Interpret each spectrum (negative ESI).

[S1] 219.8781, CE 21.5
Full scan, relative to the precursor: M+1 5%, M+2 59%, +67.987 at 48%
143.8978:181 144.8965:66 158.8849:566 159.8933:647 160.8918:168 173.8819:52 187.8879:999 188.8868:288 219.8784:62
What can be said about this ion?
Reads as inorganic or metal-containing ion. Estimated probability 0.80. Eluted at 1635 s.

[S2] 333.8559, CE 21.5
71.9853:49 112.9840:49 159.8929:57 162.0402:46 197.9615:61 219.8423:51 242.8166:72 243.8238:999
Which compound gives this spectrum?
Reads as inorganic or metal-containing ion. This scan alone may not settle the call. Estimated probability 0.78. Eluted at 1631 s.

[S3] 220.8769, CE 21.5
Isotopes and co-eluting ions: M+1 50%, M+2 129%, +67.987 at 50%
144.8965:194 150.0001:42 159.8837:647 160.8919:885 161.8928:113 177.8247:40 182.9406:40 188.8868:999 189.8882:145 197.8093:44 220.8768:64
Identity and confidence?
Reads as inorganic or metal-containing ion. Estimated probability 0.80. Eluted at 1635 s.

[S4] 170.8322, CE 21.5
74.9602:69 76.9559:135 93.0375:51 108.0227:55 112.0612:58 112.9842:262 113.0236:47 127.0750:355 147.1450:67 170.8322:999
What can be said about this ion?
Reads as inorganic or metal-containing ion. Estimated probability 0.80. The spectrum may be mixed. Eluted at 1636 s.

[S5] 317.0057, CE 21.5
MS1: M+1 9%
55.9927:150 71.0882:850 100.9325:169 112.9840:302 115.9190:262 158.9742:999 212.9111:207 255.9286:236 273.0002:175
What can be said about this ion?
Reads as inorganic or metal-containing ion. Estimated probability 0.80. Eluted at 1633 s.

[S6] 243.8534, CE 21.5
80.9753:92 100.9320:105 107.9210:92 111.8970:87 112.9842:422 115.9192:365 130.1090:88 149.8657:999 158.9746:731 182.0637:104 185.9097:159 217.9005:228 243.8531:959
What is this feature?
Reads as inorganic or metal-containing ion. Estimated probability 0.80. The spectrum may be mixed. Eluted at 1636 s.

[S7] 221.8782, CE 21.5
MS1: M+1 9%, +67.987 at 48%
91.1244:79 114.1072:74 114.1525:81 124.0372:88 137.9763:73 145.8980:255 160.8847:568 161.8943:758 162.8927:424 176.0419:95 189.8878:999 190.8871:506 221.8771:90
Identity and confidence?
Reads as inorganic or metal-containing ion. Estimated probability 0.80. Eluted at 1635 s.

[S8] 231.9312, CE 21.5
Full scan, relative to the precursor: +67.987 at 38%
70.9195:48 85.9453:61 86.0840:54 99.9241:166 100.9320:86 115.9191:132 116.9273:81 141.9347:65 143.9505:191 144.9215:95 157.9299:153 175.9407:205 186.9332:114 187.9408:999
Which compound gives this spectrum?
Reads as inorganic or metal-containing ion. Estimated probability 0.80. Eluted at 1635 s.

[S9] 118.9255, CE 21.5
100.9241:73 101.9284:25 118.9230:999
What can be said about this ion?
Reads as inorganic or metal-containing ion. This scan alone may not settle the call. Estimated probability 0.78. The spectrum may be mixed. Eluted at 1632 s.

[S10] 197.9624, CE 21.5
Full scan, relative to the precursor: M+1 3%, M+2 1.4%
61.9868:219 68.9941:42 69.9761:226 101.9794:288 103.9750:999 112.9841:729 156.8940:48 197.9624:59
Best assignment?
Reads as inorganic or metal-containing ion. Estimated probability 0.80. Eluted at 1632 s.

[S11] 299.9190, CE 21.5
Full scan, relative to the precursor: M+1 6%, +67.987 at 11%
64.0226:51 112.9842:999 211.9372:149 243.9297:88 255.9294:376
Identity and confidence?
Reads as inorganic or metal-containing ion. Estimated probability 0.80. Eluted at 1631 s.

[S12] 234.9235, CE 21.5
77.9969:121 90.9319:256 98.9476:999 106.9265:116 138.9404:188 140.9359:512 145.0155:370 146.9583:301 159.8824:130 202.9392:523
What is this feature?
Reads as inorganic or metal-containing ion. Estimated probability 0.80. The spectrum may be mixed. Eluted at 1631 s.

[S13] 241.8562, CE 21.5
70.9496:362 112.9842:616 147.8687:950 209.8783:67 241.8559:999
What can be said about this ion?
Reads as inorganic or metal-containing ion. This scan alone may not settle the call. Estimated probability 0.78. Eluted at 1634 s.

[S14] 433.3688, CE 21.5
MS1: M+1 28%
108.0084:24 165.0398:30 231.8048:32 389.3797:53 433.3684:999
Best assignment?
Ion formula probably C28H49O3-. Eluted at 1633 s.

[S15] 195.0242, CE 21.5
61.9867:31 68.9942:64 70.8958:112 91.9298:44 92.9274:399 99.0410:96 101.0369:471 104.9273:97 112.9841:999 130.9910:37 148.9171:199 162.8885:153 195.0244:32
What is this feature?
Reads as inorganic or metal-containing ion. Estimated probability 0.80. The spectrum may be mixed. Eluted at 1635 s.

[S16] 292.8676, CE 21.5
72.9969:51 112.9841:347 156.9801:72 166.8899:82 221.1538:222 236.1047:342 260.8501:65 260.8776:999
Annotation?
Reads as inorganic or metal-containing ion. Estimated probability 0.80. Eluted at 1633 s.

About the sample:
Organism or sample type: Solanum lycopersicum
Mass spectrometer: Thermo Q Exactive Plus Orbitrap
Method: C30 reversed phase, negative mode
Treatment: control (no waterlogging)
Strain: Moneymaker
Extract: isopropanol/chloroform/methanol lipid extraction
Material: roots
Sample: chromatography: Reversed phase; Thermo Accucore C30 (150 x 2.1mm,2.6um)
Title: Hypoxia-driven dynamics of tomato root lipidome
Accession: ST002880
